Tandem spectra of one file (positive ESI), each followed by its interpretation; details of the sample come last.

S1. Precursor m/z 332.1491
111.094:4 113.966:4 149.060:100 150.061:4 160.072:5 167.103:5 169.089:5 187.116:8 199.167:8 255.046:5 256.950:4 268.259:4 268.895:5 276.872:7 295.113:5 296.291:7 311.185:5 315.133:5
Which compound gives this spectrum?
Best ion formula, uncertain: C18H22NO5+. Confidence 0.81. RT 5.5 min.
Peaks:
149.060 C9H9O2+ (loss of C9H13NO3)

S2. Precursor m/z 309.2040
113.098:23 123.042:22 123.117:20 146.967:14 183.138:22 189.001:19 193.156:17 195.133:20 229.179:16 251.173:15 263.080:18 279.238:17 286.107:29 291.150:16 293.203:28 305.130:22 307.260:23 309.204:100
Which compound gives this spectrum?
Best ion formula, uncertain: C18H29O4+. A better scan would help confirm this. Much of the strong signal is not assigned to this ion. RT 5.5 min.

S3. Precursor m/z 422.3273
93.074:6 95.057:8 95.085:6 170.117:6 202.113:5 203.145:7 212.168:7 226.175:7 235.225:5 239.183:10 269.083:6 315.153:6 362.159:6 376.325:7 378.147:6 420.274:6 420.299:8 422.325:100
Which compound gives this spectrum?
Best ion formula, uncertain: C25H44NO4+. A better scan would help confirm this. RT 5.5 min.

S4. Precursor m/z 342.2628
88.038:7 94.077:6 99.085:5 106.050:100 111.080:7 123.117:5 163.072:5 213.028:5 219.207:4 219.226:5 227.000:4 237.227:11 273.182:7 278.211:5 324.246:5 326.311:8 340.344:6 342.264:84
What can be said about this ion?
Best ion formula, uncertain: C19H36NO4+. Class: Carboxylic acids and derivatives. Confidence 0.81. RT 5.5 min.
Peaks:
342.264 C19H36NO4+ precursor
278.211 C17H28NO2+ (loss of C2H8O2)
123.117 C9H15+
111.080 C7H11O+
106.050 C3H8NO3+
88.038 C3H6NO2+

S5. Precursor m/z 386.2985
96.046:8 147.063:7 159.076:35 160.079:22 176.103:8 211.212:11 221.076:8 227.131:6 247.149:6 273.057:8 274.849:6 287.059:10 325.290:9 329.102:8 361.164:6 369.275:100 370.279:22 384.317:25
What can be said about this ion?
Best ion formula, uncertain: C20H40N3O4+. A better scan would help confirm this. Confidence 0.74. RT 5.5 min.
Peaks:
369.275 C20H37N2O4+ (loss of NH3)
176.103 C6H14N3O3+
159.076 C6H11N2O3+

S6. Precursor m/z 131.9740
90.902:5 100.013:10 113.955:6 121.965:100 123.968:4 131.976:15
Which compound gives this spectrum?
Likely inorganic or metal-containing ion. Confidence 0.80. RT 5.6 min.

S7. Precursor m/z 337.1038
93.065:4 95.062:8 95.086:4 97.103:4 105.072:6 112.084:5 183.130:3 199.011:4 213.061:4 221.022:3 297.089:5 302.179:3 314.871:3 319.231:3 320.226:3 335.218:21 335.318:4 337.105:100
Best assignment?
Best ion formula, uncertain: C18H18NaO5+. Another ion of the same compound would help confirm this. RT 5.6 min.

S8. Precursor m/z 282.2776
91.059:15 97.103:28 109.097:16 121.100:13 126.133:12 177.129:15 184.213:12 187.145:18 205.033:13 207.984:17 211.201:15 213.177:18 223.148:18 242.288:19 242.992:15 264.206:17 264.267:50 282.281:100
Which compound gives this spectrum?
Likely formula C18H35NO ([M+H]+, ion C18H36NO+). Much of the strong signal is not assigned to this ion. RT 5.6 min.

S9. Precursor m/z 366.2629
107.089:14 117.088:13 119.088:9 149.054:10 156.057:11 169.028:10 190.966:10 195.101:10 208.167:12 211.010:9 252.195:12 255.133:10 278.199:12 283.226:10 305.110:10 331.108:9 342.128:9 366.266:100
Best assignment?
Best ion formula, uncertain: C21H36NO4+. RT 5.6 min.

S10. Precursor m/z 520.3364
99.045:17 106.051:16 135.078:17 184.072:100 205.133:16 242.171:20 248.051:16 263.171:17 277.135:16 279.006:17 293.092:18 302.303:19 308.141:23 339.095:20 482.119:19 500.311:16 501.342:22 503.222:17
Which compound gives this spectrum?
The ion is C26H51NO7P+. A better scan would help confirm this. RT 5.6 min.

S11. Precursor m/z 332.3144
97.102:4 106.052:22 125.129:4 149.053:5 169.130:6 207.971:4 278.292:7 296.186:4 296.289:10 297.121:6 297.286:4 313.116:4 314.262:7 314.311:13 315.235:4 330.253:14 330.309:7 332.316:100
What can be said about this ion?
Best ion formula, uncertain: C19H42NO3+. A better scan would help confirm this. RT 5.6 min.

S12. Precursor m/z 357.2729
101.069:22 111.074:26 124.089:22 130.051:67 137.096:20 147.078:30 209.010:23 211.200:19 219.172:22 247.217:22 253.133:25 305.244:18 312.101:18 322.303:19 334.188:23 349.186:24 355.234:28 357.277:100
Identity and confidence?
The ion is C19H37N2O4+. A better scan would help confirm this. Much of the strong signal is not assigned to this ion. RT 5.6 min.

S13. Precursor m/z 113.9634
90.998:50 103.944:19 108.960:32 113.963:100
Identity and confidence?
Likely inorganic or metal-containing ion. A better scan would help confirm this. Confidence 0.62. RT 5.6 min.

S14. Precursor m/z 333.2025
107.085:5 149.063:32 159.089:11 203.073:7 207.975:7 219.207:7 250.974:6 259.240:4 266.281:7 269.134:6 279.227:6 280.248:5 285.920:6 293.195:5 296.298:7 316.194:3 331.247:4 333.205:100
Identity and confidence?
Best ion formula, uncertain: C20H29O4+. A better scan would help confirm this. RT 5.6 min.

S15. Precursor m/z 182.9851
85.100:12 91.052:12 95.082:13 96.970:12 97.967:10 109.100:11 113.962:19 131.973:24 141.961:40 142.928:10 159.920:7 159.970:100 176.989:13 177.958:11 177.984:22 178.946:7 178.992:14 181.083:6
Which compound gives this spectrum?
Likely inorganic or metal-containing ion. Confidence 0.80. RT 5.6 min.

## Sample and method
Sample origin: Homo sapiens
Mass spectrometer: maXis
Preparation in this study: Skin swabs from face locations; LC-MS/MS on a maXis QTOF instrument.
Sample metadata: treatment: Colgate facial cleanser; time: day 14, 88 hours after use; material: facial skin swab
Title: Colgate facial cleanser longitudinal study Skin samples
Tags: Facial cleanser, skin, temporal
Repository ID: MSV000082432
